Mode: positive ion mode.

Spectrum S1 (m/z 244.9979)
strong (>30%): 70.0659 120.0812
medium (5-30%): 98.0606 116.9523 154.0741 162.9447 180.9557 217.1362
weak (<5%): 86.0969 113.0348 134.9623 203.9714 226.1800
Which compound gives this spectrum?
No annotation. Observed at 762 s.

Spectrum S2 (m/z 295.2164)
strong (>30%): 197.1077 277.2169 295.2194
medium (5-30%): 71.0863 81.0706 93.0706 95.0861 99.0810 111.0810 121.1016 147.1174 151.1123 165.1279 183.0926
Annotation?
Small ions: 147.1174 C11H15+, 121.1016 C9H13+, 95.0861 C7H11+, 93.0706 C7H9+, 81.0706 C6H9+, 71.0863 C5H11+. Observed at 765 s.

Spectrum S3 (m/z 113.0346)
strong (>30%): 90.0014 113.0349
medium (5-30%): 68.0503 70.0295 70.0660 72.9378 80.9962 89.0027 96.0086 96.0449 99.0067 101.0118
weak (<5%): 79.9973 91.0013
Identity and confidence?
The ion is C4H5N2O2+. Observed at 765 s.

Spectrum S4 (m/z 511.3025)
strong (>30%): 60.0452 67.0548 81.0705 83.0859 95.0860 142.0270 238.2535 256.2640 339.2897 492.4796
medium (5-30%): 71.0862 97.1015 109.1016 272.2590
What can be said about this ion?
Small ions: 109.1016 C8H13+, 97.1015 C7H13+, 95.0860 C7H11+, 83.0859 C6H11+, 81.0705 C6H9+, 71.0862 C5H11+, 67.0548 C5H7+, 60.0452 C2H6NO+. Observed at 762 s.

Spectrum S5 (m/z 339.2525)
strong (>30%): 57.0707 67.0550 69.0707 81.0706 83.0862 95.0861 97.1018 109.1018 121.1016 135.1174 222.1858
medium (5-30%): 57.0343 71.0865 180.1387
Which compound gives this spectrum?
The ion is C20H35O4+. (p = 1.00). Observed at 765 s.
Peaks:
- 57.0343 C3H5O+
- 57.0707 C4H9+
- 67.0550 C5H7+
- 69.0707 C5H9+
- 71.0865 C5H11+
- 81.0706 C6H9+
- 83.0862 C6H11+
- 95.0861 C7H11+
- 97.1018 C7H13+
- 109.1018 C8H13+
- 121.1016 C9H13+
- 135.1174 C10H15+

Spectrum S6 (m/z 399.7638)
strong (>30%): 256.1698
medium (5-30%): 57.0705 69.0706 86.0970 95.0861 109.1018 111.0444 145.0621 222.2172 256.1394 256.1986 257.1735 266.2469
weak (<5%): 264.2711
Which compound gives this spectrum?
Small ions: 111.0444 C6H7O2+, 109.1018 C8H13+, 95.0861 C7H11+, 86.0970 C5H12N+, 69.0706 C5H9+, 57.0705 C4H9+. Observed at 764 s.

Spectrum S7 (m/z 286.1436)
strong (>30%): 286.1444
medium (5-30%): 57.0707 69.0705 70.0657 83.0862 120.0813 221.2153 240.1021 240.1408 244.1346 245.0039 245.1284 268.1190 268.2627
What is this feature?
C17H20NO3+; most likely C17H19NO3 as [M+H]+. No structure assigned. (p = 0.76). Observed at 765 s.
Peaks:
- 57.0707 C4H9+
- 69.0705 C5H9+
- 70.0657 C4H8N+
- 83.0862 C6H11+
- 120.0813 C8H10N+ loss of C9H10O3
- 240.1021 C15H14NO2+ loss of C2H6O
- 244.1346 C15H18NO2+ loss of C2H2O
- 286.1444 precursor

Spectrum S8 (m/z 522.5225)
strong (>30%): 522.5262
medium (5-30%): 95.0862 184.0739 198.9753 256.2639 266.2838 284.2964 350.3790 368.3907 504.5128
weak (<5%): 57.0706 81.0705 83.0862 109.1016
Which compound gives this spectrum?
Small ions: 109.1016 C8H13+, 95.0862 C7H11+, 83.0862 C6H11+, 81.0705 C6H9+, 57.0706 C4H9+. Observed at 762 s.

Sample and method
Source given for the study: cereal vinegar sediment (food)
Acquired on: Q Exactive HF-X
Sample: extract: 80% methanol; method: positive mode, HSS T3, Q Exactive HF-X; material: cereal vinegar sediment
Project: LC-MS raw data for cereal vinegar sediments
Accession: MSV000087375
